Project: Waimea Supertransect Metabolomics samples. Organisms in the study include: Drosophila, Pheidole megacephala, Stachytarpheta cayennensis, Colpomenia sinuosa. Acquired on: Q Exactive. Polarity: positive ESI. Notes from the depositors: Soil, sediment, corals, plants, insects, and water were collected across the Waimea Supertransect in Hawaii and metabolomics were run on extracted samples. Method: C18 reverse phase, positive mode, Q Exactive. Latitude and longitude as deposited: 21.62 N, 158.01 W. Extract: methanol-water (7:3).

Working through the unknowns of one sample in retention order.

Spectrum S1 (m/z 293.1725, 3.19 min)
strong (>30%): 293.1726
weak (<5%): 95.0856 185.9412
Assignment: Ion formula probably C15H26NaO4+. Another ion of the same compound would help confirm this.

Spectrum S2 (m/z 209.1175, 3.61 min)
strong (>30%): 84.9602 109.0651 [C7H9O+] 125.0597 [C7H9O2+ (loss of C5H8O)] 149.0964 [C10H13O+ (loss of C2H4O2)] 151.0753 [C9H11O2+ (loss of C3H6O)] 163.1119 [C11H15O+ (loss of CH2O2)] 191.1067 [C12H15O2+ (loss of H2O)] 209.1171 [precursor]
medium (5-30%): 97.0652 [C6H9O+] 99.0445 [C5H7O2+] 105.0705 [C8H9+] 107.0859 [C8H11+] 143.9969 145.1014 [C11H13+ (loss of CH2O2 + H2O)]
Assignment: Composition C12H17O3+; not identified further.

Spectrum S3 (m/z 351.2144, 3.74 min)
strong (>30%): 351.2146 [precursor]
medium (5-30%): 333.2049 [C18H30NaO4+ (loss of H2O)]
weak (<5%): 90.9775 98.9207 107.0863 [C8H11+] 109.0654 [C7H9O+] 133.1018 [C10H13+] 135.0807 [C9H11O+] 147.1165 [C11H15+] 297.1850 315.1589 315.1947 333.1701 335.0906
Assignment: Ion formula probably C18H32NaO5+.

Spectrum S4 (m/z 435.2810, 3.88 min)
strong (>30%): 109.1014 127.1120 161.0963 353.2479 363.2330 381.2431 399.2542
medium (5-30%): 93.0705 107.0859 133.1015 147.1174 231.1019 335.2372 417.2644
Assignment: Low-mass fragments fit 147.1174 C11H15+, 133.1015 C10H13+, 127.1120 C8H15O+, 109.1014 C8H13+, 107.0859 C8H11+, 93.0705 C7H9+. No confident formula. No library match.

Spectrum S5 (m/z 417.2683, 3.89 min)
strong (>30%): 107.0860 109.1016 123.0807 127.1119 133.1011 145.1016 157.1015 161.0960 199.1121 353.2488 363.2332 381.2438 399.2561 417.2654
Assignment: Low-mass fragments fit 157.1015 C12H13+, 145.1016 C11H13+, 133.1011 C10H13+, 123.0807 C8H11O+, 109.1016 C8H13+, 107.0860 C8H11+. No confident formula. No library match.

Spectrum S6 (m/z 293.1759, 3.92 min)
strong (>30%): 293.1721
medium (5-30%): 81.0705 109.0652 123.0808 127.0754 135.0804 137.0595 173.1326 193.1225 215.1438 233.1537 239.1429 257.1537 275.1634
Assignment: Low-mass fragments fit 173.1326 C13H17+, 123.0808 C8H11O+, 109.0652 C7H9O+, 81.0705 C6H9+. No confident formula. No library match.

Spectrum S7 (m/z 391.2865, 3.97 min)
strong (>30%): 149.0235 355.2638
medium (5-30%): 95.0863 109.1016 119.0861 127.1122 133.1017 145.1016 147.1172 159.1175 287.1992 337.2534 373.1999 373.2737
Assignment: Low-mass fragments fit 159.1175 C12H15+, 147.1172 C11H15+, 145.1016 C11H13+, 133.1017 C10H13+, 127.1122 C8H15O+, 119.0861 C9H11+, 109.1016 C8H13+, 95.0863 C7H11+. No confident formula. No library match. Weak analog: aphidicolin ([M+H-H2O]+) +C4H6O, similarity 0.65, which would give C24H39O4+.

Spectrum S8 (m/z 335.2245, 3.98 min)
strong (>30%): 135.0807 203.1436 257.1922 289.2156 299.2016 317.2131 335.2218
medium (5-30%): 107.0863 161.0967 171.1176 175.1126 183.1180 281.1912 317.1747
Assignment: Low-mass fragments fit 171.1176 C13H15+, 135.0807 C9H11O+, 107.0863 C8H11+. No confident formula. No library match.

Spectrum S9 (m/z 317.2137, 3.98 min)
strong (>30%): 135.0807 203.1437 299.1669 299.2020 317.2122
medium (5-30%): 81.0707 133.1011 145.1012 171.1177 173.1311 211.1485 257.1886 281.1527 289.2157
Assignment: Low-mass fragments fit 171.1177 C13H15+, 81.0707 C6H9+. No confident formula. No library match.

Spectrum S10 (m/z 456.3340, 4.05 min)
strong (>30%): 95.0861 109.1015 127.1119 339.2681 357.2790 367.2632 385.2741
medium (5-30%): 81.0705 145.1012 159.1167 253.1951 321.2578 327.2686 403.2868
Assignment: Low-mass fragments fit 159.1167 C12H15+, 145.1012 C11H13+, 127.1119 C8H15O+, 109.1015 C8H13+, 95.0861 C7H11+, 81.0705 C6H9+. Tentative formulas, best first: C25H46NO6+ (score 0.19, explains 96%). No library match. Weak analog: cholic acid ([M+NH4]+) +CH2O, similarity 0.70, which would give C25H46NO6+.

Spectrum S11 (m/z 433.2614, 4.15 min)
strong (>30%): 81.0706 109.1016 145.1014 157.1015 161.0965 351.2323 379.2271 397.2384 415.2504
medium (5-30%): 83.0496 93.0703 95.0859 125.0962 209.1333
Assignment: Mass differences fit H2O to 415.2504. Low-mass fragments fit 157.1015 C12H13+, 145.1014 C11H13+, 109.1016 C8H13+, 95.0859 C7H11+, 93.0703 C7H9+, 83.0496 C5H7O+, 81.0706 C6H9+. Tentative formulas, best first: C26H33N4O2+ (score 0.10, explains 100%). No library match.

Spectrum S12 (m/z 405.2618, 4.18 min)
strong (>30%): 109.1016 [C8H13+] 121.1016 165.0548 [C9H9O3+] 189.1640 [C14H21+] 369.2427 [C24H33O3+ (loss of 2 H2O)] 387.2532 [C24H35O4+ (loss of H2O)]
medium (5-30%): 91.0548 [C7H7+] 93.0705 [C7H9+] 95.0861 [C7H11+] 119.0860 [C9H11+] 127.1121 [C8H15O+] 133.1010 [C10H13+] 135.1172 [C10H15+] 159.1170 [C12H15+]
Assignment: Likely formula C24H36O5 ([M+H]+, ion C24H37O5+).

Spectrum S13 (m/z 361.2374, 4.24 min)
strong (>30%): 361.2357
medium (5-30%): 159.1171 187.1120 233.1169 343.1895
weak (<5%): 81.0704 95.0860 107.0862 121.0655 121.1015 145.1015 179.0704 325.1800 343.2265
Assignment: Mass differences fit H2O to 343.2265. Low-mass fragments fit 159.1171 C12H15+, 145.1015 C11H13+, 121.0655 C8H9O+, 107.0862 C8H11+, 95.0860 C7H11+, 81.0704 C6H9+. No confident formula. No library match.

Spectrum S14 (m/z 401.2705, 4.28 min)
strong (>30%): 81.0708 [C6H9+] 95.0866 [C7H11+] 105.0706 [C8H9+] 107.0863 [C8H11+] 109.1016 [C8H13+] 127.1128 [C8H15O+] 145.1017 [C11H13+] 147.1176 [C11H15+] 157.1017 [C12H13+] 159.1173 [C12H15+] 183.1185 337.2549 [C24H33O+ (loss of CH2O2 + H2O)] 383.2203 383.2613
Assignment: Composition C25H37O4+; not identified further.

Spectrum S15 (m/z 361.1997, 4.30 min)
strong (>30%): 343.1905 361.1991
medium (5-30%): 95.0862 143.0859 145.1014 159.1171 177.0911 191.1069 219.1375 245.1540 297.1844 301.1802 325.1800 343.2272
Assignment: Mass differences fit H2O to 343.1905, 2 H2O to 325.1800, C2H4O2 to 301.1802, CH2O2 + H2O to 297.1844. Tentative formulas, best first: C21H29O5+ (score 0.89, explains 92%). If C21H29O5+: peaks explained: 343.1905 C21H27O4+, 325.1800 C21H25O3+, 301.1802 C19H25O3+, 297.1844 C20H25O2+, 245.1540 C16H21O2+, 219.1375 C14H19O2+, 191.1069 C12H15O2+, 177.0911 C11H13O2+, 159.1171 C12H15+, 145.1014 C11H13+, 143.0859 C11H11+, 95.0862 C7H11+. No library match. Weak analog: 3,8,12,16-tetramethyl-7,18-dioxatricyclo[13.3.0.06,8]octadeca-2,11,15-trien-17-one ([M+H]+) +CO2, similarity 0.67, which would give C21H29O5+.
